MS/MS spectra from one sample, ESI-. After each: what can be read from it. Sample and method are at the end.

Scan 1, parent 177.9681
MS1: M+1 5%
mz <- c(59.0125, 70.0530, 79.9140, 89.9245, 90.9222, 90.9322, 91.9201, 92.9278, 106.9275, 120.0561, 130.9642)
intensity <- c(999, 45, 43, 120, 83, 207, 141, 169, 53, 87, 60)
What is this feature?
Likely inorganic or metal-containing ion. Observed at 395 s. Energy setting: 24.

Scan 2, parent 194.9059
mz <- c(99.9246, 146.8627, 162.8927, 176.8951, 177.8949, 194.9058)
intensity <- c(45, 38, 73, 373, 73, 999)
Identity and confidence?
Likely inorganic or metal-containing ion. Observed at 405 s. Energy setting: 24.

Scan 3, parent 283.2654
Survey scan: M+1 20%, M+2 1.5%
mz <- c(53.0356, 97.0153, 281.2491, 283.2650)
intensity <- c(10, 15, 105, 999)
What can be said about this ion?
C18H35O2-; most likely C18H36O2 as [M-H]-. No structure assigned. Observed at 404 s. Energy setting: 24.

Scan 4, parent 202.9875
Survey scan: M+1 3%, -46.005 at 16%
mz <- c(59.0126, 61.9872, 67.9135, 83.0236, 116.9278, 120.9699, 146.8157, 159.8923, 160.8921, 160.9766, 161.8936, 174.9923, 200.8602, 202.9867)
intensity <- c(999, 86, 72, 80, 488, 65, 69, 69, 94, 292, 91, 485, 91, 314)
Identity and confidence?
Mass differences fit CO to 174.9923, C2H2O to 160.9766. No confident formula. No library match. Observed at 402 s. Energy setting: 24.

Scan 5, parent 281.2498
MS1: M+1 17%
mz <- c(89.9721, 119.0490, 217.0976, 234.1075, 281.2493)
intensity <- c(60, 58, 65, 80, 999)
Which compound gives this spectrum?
Best ion formula, uncertain: C18H33O2-. Observed at 397 s. Energy setting: 24.

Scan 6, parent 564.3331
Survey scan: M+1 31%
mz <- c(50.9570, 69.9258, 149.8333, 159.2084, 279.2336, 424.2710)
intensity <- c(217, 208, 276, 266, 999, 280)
ann <- c(NA, NA, NA, NA, "C18H31O2-", "C23H38NO6-")
Annotation?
Probably LPC 18:2, C26H50NO7P, as [M+HCOO]-. Observed at 405 s. Energy setting: 24.

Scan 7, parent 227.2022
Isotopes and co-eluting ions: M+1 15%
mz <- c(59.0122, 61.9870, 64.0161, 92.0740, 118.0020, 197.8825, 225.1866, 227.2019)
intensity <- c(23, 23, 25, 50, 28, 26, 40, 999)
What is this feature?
The ion is C14H27O2-. A better scan would help confirm this. Observed at 410 s. Energy setting: 24.

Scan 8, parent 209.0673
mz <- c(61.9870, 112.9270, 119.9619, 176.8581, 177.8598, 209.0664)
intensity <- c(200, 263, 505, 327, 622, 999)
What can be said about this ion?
Likely inorganic or metal-containing ion. The spectrum may be mixed. Observed at 403 s. Energy setting: 24.

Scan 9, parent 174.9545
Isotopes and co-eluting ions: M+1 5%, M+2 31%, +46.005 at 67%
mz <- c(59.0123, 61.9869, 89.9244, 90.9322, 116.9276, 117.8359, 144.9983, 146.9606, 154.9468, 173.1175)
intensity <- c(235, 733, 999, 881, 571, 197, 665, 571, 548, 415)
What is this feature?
Likely inorganic or metal-containing ion. Observed at 412 s. Energy setting: 24.

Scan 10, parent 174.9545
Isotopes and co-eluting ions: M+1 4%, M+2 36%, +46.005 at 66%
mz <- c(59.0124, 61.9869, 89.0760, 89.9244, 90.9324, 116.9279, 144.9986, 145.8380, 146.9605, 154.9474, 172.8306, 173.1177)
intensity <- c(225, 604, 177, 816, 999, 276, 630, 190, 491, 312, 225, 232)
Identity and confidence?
Likely inorganic or metal-containing ion. Observed at 401 s. Energy setting: 24.

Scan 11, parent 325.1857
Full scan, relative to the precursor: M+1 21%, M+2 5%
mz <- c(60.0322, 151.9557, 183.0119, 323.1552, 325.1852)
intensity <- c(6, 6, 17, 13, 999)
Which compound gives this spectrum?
Best ion formula, uncertain: C18H29O3S-. A better scan would help confirm this. Observed at 395 s. Energy setting: 24.

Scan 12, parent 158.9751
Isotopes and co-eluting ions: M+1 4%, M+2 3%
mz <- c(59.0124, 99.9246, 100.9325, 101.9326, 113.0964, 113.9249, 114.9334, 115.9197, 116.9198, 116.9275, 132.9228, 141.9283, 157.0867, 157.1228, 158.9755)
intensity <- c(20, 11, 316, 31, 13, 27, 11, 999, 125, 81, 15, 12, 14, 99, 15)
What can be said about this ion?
Likely inorganic or metal-containing ion. Observed at 402 s. Energy setting: 24.

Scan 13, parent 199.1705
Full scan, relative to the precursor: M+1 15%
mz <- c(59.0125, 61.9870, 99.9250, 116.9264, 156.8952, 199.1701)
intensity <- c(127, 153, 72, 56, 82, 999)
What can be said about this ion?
Best ion formula, uncertain: C12H23O2-. A better scan would help confirm this. Observed at 405 s. Energy setting: 24.

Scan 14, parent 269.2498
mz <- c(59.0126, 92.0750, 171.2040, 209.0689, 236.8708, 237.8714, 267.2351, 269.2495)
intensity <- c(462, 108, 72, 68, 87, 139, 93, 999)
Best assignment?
C17H33O2-; most likely C17H34O2 as [M-H]-. No structure assigned. The spectrum may be mixed. Observed at 405 s. Energy setting: 24.

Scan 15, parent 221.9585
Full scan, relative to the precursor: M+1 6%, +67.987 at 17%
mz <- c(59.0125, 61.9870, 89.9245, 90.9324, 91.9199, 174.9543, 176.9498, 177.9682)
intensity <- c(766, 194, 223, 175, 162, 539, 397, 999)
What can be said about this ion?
Likely inorganic or metal-containing ion. Observed at 396 s. Energy setting: 24.

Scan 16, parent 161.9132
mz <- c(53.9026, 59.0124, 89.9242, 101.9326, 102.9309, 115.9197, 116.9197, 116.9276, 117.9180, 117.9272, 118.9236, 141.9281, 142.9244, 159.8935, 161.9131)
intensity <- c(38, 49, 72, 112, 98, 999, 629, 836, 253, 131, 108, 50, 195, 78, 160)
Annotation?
Likely inorganic or metal-containing ion. The spectrum may be mixed. Observed at 401 s. Energy setting: 24.

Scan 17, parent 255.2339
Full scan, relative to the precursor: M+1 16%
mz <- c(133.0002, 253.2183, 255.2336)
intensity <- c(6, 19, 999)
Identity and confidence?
The ion is C16H31O2-. A better scan would help confirm this. Observed at 407 s. Energy setting: 24.

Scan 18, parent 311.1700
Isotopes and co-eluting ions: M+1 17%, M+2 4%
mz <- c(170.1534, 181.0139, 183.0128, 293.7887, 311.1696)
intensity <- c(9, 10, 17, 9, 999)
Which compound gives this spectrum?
Best ion formula, uncertain: C17H27O3S-. Observed at 411 s. Energy setting: 24.

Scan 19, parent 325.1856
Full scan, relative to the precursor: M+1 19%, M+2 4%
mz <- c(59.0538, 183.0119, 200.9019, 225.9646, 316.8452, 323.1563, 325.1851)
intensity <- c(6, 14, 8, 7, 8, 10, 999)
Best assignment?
Best ion formula, uncertain: C18H29O3S-. A better scan would help confirm this. Observed at 406 s. Energy setting: 24.

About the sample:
Source: Homo sapiens
Instrument: Thermo Q Exactive Orbitrap
Genotype: IFITM3 overexpression
Strain: THP1
Material: cultured cells
Sample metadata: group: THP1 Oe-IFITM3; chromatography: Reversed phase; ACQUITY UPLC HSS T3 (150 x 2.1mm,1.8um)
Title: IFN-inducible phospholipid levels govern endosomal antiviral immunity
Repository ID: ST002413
